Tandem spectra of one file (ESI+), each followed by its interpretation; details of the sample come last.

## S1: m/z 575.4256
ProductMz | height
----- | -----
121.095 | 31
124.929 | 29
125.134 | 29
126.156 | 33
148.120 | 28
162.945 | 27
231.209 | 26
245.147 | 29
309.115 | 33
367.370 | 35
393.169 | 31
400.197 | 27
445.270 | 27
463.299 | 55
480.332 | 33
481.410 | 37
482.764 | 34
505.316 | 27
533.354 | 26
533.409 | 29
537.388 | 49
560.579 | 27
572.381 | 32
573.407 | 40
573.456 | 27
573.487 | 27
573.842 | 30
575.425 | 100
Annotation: Ion formula probably C33H60NaO6+. This scan alone may not settle the call. Some main peaks are unassigned, so the spectrum may be mixed. It comes off at 8.7 min.

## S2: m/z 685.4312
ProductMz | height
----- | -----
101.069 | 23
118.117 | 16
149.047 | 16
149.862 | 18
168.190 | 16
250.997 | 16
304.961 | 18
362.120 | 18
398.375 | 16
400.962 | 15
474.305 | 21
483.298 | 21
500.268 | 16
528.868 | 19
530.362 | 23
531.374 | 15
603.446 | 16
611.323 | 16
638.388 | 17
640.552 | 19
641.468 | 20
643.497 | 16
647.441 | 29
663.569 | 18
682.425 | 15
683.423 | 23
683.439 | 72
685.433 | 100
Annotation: Ion formula probably C42H63NaO4P+. This ion alone may not settle the call. It comes off at 8.9 min.

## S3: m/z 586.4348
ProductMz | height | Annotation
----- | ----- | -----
116.049 | 9 | C8H6N+
128.140 | 9 | 
205.107 | 9 | 
226.102 | 11 | 
230.095 | 15 | 
268.137 | 10 | 
282.162 | 10 | 
305.177 | 10 | 
306.124 | 50 | 
307.131 | 19 | 
324.202 | 12 | 
362.186 | 88 | C20H29NO3P+
363.187 | 33 | 
418.249 | 57 | C24H37NO3P+
418.372 | 8 | 
419.251 | 22 | 
420.268 | 11 | C24H39NO3P+
420.353 | 9 | 
473.248 | 12 | 
474.315 | 100 | C28H45NO3P+
475.311 | 53 | 
476.316 | 17 | 
530.370 | 28 | C32H53NO3P+ (loss of C4H8)
531.377 | 21 | 
583.345 | 14 | 
583.379 | 20 | 
584.484 | 13 | 
586.433 | 11 | precursor
Annotation: Ion C36H61NO3P+, likely [M+H]+ of C36H60NO3P; structure open. Class: Benzene and substituted derivatives. Estimated probability 0.77. It comes off at 8.8 min.
Chance of each structure for C36H60NO3P [M+H]+: CCCCN(CCCC)P(=O)(Oc1ccc(C(C)(C)C)cc1C(C)(C)C)Oc1ccc(C(C)(C)C)cc1C(C)(C)C (in silico), p=0.11; CC(C)(C)c1cc(C(C)(C)C)c(OP(N)(=O)Oc2c(C(C)(C)C)cc(C(C)(C)C)cc2C(C)(C)C)c(C(C)(C)C)c1 (in silico), p=0.03; not listed, p=0.86

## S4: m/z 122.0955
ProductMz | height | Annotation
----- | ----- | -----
88.118 | 5 | 
91.040 | 11 | 
92.051 | 18 | C6H6N+ (loss of C2H6)
93.050 | 16 | 
105.070 | 21 | C8H9+ (loss of NH3)
105.904 | 20 | 
105.941 | 12 | 
106.064 | 100 | C7H8N+ (loss of CH4)
107.073 | 85 | 
107.142 | 11 | 
108.069 | 18 | 
108.094 | 5 | 
120.109 | 16 | 
122.094 | 21 | 
Annotation: [M+H]+ of C8H11N; best candidate, uncertain: N,N-Dimethylaniline, CN(C)c1ccccc1. This scan alone may not settle the call. Estimated probability 0.58. It comes off at 9.1 min.
Chance of each structure for C8H11N [M+H]+: N,N-Dimethylaniline, CN(C)c1ccccc1, p=0.58; not listed, p=0.42

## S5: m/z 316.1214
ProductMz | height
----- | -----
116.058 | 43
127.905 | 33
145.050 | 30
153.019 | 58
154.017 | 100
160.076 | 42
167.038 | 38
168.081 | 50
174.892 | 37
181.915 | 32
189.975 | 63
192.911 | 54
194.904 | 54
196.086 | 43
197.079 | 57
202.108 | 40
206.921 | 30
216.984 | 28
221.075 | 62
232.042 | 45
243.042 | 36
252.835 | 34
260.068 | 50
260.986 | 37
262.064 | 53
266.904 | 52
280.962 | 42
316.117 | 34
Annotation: Ion formula probably C17H19ClN3O+. This scan alone may not settle the call. Some main peaks are unassigned, so the spectrum may be mixed. It comes off at 9.5 min.

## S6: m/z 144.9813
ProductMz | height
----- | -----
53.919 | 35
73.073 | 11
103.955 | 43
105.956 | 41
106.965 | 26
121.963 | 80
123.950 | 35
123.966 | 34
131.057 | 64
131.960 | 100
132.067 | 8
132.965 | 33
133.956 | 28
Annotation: Likely inorganic or metal-containing ion. This scan alone may not settle the call. Estimated probability 0.77. It comes off at 8.9 min.

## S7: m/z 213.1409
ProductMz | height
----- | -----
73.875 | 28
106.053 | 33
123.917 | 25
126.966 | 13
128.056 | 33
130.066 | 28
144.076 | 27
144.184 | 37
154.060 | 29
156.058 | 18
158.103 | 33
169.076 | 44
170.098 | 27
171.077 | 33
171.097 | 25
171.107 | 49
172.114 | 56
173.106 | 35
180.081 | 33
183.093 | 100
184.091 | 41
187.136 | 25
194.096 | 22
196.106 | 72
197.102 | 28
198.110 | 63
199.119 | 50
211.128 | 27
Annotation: Ion formula probably C14H17N2+. This scan alone may not settle the call. Some main peaks are unassigned, so the spectrum may be mixed. It comes off at 8.8 min.

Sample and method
Instrument: maXis
Preparation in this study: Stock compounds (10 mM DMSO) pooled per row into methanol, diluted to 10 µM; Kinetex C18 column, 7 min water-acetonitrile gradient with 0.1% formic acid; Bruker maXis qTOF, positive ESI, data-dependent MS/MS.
Sample: run type: standard; extract: methanol; dose: 10 µM
Study: NIH Pharmacologically Active Library
